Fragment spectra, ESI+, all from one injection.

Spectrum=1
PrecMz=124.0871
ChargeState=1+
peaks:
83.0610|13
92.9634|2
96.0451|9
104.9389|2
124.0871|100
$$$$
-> Ion formula probably C6H10N3+. Elutes at 223 s. Energy setting: 57.

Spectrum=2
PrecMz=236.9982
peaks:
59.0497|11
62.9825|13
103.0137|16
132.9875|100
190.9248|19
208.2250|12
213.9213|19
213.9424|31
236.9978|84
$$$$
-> Reads as inorganic or metal-containing ion. Elutes at 224 s. Energy setting: 57.

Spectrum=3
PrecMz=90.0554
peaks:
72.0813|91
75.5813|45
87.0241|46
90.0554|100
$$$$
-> Ion formula C3H8NO2+; adduct and structure open. A better scan would help confirm this. Some main peaks are unassigned, so the spectrum may be mixed. Elutes at 224 s. Energy setting: 57.

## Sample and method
Mass spectrometer: Thermo Q Exactive HF hybrid Orbitrap
Preparation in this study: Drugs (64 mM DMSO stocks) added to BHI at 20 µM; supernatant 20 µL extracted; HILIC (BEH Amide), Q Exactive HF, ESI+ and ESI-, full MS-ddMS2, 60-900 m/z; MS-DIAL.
Sample metadata: run type: medium control; treatment: vehicle (DMSO); dose: 20 µM; material: bacterial growth medium; medium: Brain Heart Infusion
Data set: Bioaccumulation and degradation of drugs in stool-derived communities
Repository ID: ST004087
